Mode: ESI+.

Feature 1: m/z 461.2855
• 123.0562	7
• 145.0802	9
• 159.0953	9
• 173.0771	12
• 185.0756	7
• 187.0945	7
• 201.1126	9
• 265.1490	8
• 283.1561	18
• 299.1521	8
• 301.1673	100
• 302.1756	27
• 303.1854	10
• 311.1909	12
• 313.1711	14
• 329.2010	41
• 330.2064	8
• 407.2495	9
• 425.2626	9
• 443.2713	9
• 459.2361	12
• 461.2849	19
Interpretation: No confident formula. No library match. Eluted at 177 s.

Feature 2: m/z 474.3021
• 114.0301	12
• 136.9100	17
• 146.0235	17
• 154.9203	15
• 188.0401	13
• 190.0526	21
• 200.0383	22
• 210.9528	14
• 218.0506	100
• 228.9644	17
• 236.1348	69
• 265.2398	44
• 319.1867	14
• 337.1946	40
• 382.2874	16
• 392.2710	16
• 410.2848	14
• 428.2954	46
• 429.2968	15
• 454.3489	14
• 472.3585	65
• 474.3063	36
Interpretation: Mass differences fit CH2O2 to 428.2954, CH2O2 + H2O to 410.2848. No confident formula. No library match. Eluted at 299 s.

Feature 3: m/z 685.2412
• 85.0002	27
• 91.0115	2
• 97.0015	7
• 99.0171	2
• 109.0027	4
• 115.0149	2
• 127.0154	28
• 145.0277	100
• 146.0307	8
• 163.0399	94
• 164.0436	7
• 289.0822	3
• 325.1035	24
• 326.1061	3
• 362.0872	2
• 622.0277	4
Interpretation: Tentative formulas, best first: C32H42N2NaO11S+ 0.10. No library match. Eluted at 19 s.

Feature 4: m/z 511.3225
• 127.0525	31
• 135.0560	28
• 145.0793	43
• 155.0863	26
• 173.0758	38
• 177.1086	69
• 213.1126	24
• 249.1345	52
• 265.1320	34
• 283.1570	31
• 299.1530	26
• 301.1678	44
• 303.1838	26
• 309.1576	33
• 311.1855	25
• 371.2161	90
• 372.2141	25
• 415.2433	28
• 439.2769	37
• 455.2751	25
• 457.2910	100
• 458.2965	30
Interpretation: Mass differences fit 3 H2O to 457.2910. Fragments with one fitting formula: 155.0863 C12H11+. No confident formula. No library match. Eluted at 181 s.

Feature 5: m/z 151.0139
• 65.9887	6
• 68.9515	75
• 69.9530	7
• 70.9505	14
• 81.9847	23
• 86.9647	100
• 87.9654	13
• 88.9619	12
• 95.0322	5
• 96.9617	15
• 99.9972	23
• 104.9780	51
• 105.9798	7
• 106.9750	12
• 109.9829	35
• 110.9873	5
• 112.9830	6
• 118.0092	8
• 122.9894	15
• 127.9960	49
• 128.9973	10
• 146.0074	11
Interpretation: Reads as inorganic or metal-containing ion. Eluted at 15 s.

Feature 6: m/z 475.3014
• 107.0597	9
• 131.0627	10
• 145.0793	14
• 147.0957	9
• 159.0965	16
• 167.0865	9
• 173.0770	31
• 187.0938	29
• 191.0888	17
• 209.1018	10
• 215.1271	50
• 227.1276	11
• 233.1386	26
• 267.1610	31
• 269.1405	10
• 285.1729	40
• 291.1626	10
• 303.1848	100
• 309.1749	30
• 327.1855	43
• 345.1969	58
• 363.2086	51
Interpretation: Fragments with one fitting formula: 107.0597 C6H7N2+. No confident formula. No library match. Eluted at 176 s.

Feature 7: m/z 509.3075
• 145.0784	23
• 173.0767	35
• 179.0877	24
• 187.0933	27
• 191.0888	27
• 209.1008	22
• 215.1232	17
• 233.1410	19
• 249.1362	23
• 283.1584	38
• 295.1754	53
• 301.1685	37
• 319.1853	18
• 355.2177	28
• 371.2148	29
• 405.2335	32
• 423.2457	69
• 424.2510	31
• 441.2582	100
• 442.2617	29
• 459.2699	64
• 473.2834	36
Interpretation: Mass differences fit 2 H2O to 473.2834. No confident formula. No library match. Eluted at 197 s.

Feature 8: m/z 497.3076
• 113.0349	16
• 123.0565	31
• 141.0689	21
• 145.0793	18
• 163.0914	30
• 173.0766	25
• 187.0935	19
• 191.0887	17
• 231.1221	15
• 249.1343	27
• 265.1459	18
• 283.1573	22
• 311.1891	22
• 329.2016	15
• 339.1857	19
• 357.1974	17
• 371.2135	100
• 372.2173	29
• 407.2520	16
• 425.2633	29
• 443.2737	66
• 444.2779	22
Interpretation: Mass differences fit 3 H2O to 443.2737. No confident formula. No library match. Eluted at 172 s.

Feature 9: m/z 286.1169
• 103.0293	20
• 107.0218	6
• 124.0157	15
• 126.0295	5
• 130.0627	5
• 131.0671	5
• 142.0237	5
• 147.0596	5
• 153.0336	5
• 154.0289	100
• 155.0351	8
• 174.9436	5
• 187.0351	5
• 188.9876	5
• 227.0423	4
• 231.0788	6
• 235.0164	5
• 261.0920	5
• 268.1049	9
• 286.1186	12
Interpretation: Tentative formulas, best first: C13H17N3NaO3+ 0.08. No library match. Eluted at 139 s.

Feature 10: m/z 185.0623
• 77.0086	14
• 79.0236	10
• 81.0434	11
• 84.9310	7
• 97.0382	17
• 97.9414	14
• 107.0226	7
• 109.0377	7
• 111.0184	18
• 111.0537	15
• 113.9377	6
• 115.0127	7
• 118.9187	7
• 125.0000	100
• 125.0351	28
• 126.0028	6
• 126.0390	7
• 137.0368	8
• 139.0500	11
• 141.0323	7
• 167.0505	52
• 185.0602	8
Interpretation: Mass differences fit H2O to 167.0505. No confident formula. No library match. Eluted at 138 s.

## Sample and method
Species named by the depositors: Several mushrooms species
Acquired on: impact HD
Study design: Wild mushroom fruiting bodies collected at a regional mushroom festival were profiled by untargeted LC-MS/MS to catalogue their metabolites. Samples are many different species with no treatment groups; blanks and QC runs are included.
Sample: setting: wild collected, mushroom festival, rural; extract: methanol; material: mushroom fruiting body tissue
Data set: Mount Pisgah Mushrooms 2019 Samples
